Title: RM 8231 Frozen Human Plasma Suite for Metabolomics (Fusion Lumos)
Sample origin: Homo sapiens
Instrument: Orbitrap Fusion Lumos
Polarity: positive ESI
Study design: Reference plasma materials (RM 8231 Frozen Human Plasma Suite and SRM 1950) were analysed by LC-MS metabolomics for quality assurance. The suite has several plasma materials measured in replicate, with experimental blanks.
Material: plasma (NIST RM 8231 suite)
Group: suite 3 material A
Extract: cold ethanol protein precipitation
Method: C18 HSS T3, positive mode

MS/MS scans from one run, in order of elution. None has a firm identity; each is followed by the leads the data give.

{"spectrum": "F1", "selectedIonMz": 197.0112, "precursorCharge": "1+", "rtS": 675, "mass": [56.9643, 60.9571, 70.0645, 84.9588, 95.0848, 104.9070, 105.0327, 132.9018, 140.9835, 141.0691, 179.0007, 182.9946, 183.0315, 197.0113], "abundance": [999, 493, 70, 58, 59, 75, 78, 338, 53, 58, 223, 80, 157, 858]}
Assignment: Likely calcium adduct ion: CaC7H9O4+.

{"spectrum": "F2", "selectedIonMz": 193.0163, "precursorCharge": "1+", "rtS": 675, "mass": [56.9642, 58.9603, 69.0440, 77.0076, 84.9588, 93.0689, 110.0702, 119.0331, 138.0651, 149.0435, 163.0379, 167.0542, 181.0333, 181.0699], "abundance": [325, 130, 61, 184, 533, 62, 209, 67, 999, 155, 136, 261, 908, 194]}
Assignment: Likely calcium adduct ion: CaC8H9O3+. A better scan would help confirm this.

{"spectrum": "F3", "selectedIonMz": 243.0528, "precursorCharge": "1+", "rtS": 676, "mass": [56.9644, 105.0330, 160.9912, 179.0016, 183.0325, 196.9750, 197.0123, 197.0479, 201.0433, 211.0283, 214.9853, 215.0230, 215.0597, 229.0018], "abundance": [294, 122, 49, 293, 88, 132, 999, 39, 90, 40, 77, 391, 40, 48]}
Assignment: Likely calcium adduct ion: CaC10H14NO2Na+.

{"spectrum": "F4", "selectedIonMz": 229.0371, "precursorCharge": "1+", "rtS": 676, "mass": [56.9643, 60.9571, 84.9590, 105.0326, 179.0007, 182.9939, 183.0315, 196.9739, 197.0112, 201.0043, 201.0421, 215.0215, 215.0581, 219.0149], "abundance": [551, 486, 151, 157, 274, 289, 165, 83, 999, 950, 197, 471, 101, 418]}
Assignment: Mass differences fit CO to 201.0421, C2H4 to 201.0043, CH4O to 197.0112, C2H6O to 182.9939. No confident formula. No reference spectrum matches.

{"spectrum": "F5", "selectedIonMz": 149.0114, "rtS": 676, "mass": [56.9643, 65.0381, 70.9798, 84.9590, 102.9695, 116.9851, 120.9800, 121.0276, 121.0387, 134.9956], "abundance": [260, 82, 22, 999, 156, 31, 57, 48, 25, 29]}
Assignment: Likely calcium adduct ion: CaC3H9O4+. A better scan would help confirm this.

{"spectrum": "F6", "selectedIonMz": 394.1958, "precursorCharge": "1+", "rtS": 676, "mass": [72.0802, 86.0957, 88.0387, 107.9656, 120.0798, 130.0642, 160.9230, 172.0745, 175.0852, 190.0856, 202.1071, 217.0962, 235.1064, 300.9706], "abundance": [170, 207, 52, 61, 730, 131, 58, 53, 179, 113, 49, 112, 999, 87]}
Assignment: C19H28N3O6+; most likely C19H27N3O6 as [M+H]+. No structure assigned.
Candidates for C19H27N3O6 [M+H]+, with the chance of each: Asp-Phe-Leu, CC(C)CC(NC(=O)C(Cc1ccccc1)NC(=O)C(N)CC(=O)O)C(=O)O 0.30 | Asp-Phe-Ile, CCC(C)C(NC(=O)C(Cc1ccccc1)NC(=O)C(N)CC(=O)O)C(=O)O 0.18 | not listed 0.52
Annotated peaks: 235.1064: C12H15N2O3+ | 217.0962: C12H13N2O2+ | 190.0856: C11H12NO2+ | 175.0852: C10H11N2O+ | 172.0745: C11H10NO+ | 130.0642: C9H8N+ | 120.0798: C8H10N+ | 88.0387: C3H6NO2+ | 86.0957: C5H12N+ | 72.0802: C4H10N+

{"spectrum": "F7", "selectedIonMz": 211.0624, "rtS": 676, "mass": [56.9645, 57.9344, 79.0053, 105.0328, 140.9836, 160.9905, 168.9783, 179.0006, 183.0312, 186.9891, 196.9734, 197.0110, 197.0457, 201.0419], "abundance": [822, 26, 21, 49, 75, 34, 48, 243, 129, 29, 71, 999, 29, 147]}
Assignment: Likely calcium adduct ion: CaC7H13N3O2+.

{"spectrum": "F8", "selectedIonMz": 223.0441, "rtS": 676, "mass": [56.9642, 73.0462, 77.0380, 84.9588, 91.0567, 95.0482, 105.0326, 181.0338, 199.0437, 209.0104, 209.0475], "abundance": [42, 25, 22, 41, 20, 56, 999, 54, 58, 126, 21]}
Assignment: Formula candidates: C7H11O8+, score 0.47; C8H15O3S2+, score 0.09. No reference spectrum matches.

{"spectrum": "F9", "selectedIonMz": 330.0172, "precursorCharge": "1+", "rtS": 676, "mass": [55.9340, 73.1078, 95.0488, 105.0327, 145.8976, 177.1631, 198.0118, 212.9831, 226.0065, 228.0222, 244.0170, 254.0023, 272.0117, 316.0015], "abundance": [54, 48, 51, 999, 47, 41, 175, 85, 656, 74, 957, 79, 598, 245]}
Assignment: Mass differences fit C3H2O3 to 244.0170. Low-mass fragments fit 95.0488 C6H7O+. Formula candidates: C12H13NO6PS+, score 0.31. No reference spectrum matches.

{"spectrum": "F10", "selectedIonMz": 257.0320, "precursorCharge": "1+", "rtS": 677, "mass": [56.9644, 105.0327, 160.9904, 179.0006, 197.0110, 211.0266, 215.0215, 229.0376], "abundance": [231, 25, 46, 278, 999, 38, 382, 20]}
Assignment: Reads as metal adduct ion.

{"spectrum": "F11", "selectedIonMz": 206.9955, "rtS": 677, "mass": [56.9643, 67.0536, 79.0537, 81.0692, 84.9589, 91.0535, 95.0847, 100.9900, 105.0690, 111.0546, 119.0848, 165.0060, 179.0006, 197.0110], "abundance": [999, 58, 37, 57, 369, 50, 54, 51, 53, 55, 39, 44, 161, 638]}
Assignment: Likely calcium adduct ion: CaC8H7O4+.

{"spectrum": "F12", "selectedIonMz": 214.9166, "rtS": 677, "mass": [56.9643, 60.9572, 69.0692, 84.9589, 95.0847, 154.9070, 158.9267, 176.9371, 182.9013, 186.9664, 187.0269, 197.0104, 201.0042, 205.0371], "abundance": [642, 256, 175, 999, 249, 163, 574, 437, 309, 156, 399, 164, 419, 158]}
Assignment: No confident formula. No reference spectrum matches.

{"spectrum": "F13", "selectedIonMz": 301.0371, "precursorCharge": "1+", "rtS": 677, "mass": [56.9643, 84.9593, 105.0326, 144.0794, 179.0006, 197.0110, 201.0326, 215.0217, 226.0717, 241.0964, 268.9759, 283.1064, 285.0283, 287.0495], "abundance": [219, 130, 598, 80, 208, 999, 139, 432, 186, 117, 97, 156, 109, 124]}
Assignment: No confident formula. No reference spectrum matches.

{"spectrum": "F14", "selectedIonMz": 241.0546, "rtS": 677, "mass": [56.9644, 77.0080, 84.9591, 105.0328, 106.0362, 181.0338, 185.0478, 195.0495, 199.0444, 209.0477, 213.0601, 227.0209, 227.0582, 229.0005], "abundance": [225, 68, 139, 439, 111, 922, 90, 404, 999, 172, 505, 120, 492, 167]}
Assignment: Mass differences fit CO to 213.0601, C2H2O to 199.0444, CH2O2 to 195.0495, C2H4O2 to 181.0338. Formula candidates: C8H17O4S2+, score 0.18. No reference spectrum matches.

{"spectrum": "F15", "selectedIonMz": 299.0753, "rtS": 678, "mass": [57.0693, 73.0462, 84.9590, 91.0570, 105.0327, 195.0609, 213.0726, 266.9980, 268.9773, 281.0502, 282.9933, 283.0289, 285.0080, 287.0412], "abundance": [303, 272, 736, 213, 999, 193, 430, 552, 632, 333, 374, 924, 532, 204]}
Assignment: Low-mass fragments fit 57.0693 C4H9+. No confident formula. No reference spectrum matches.
